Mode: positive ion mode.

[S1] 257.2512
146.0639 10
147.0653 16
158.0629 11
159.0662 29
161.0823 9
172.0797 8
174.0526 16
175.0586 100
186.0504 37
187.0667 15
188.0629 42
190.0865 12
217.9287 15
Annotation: Tentative composition C16H33O2+. A better scan would help confirm this. Much of the strong signal is not assigned to this ion. tR 6.5 min.

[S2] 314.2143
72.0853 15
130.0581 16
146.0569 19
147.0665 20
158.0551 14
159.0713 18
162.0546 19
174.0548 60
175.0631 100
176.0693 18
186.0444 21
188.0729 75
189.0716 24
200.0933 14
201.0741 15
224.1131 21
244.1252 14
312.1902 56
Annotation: Tentative composition C20H28NO2+. tR 6.6 min.

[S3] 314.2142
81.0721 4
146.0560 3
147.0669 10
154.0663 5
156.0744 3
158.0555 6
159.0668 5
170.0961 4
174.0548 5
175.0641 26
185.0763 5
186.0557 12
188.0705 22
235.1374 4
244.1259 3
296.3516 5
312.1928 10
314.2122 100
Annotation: Likely formula C20H27NO2 ([M+H]+, ion C20H28NO2+). tR 6.4 min.
Annotated peaks: 154.0663 = C11H8N+; 170.0961 = C12H12N+; 174.0548 = C10H8NO2+; 186.0557 = C11H8NO2+; 188.0705 = C11H10NO2+; 314.2122 = C20H28NO2+ precursor
Structure candidates for C20H27NO2 [M+H]+, most likely first: 0.21 1-hydroxy-2-[(Z)-undec-4-enyl]quinolin-4-one, CCCCCCC=CCCCc1cc(=O)c2ccccc2n1O; 0.79 other

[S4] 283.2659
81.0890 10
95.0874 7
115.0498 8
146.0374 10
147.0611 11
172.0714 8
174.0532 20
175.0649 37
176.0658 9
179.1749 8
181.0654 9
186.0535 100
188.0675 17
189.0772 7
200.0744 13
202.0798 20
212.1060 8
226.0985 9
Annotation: Tentative composition C18H35O2+. A better scan would help confirm this. Much of the strong signal is not assigned to this ion. tR 6.5 min.

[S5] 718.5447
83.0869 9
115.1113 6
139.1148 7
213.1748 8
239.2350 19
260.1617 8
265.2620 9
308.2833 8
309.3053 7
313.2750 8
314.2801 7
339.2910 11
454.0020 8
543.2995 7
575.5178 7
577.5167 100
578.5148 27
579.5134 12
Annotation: Likely formula C39H76NO8P ([M+H]+, ion C39H77NO8P+). Likely class: Glycerophospholipids. tR 6.5 min.
Annotated peaks: 83.0869 = C6H11+; 115.1113 = C7H15O+; 239.2350 = C16H31O+; 313.2750 = C19H37O3+; 339.2910 = C21H39O3+; 577.5167 = C37H69O4+; 578.5148 = C36H68NO4+; 579.5134 = C33H72O5P+

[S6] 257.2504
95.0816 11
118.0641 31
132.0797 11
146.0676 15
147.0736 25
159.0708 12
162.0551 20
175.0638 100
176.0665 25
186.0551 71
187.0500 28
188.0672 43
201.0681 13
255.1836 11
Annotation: Tentative composition C16H33O2+. A better scan would help confirm this. Much of the strong signal is not assigned to this ion. tR 6.4 min.

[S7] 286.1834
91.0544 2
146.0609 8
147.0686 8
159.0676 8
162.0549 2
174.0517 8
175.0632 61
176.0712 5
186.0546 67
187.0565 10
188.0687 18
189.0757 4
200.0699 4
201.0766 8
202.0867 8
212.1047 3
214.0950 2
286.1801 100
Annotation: Reads as calcium adduct ion (CaC15H29NNa+). tR 6.4 min.

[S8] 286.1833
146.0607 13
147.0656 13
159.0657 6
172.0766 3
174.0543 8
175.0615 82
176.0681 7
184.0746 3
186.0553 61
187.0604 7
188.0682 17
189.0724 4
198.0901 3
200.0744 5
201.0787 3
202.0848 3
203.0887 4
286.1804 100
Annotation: Reads as calcium adduct ion (CaC15H29NNa+). tR 6.7 min.

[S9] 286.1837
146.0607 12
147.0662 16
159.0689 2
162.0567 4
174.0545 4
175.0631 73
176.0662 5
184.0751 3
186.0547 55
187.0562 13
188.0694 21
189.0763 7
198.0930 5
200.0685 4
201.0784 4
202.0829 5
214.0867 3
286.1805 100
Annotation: Reads as calcium adduct ion (CaC15H29NNa+). tR 6.5 min.

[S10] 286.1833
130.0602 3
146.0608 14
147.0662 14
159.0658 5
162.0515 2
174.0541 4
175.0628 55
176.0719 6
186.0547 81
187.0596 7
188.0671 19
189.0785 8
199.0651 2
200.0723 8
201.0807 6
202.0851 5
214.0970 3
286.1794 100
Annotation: Reads as calcium adduct ion (CaC15H29NNa+). tR 6.5 min.

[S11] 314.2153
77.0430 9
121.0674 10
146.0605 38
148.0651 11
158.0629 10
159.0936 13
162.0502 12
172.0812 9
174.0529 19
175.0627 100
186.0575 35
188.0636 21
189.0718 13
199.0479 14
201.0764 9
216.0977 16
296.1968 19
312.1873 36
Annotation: Tentative composition C20H28NO2+. A better scan would help confirm this. tR 6.5 min.

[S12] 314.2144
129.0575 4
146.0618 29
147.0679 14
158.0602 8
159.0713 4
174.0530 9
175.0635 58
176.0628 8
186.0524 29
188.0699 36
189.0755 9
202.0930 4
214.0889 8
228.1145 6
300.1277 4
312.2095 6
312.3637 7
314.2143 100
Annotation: Reads as metal adduct ion. tR 6.4 min.

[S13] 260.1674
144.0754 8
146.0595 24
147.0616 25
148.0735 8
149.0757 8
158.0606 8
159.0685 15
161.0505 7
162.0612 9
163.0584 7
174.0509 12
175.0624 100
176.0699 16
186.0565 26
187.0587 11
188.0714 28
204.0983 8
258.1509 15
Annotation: Likely formula C16H21NO2 ([M+H]+, ion C16H22NO2+). tR 6.7 min.
Annotated peaks: 146.0595 = C9H8NO+; 158.0606 = C10H8NO+; 176.0699 = C10H10NO2+; 188.0714 = C11H10NO2+
Structure candidates for C16H21NO2 [M+H]+, most likely first: 0.36 2-heptyl-3-hydroxy-4(1H)-Quinolone, CCCCCCCc1nc2ccccc2c(O)c1O; 0.64 other

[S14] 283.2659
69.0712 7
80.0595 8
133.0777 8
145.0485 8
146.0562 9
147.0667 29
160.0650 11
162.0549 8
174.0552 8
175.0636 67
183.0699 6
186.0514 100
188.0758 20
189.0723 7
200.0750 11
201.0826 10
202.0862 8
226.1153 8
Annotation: Tentative composition C18H35O2+. A better scan would help confirm this. Much of the strong signal is not assigned to this ion. tR 6.5 min.

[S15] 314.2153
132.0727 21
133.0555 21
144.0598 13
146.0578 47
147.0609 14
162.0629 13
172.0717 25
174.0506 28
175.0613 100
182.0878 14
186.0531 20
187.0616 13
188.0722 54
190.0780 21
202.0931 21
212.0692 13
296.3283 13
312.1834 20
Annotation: Tentative composition C20H28NO2+. A better scan would help confirm this. tR 6.6 min.

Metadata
Species: Pseudomonas aeruginosa
Instrument: microTOF LC
Run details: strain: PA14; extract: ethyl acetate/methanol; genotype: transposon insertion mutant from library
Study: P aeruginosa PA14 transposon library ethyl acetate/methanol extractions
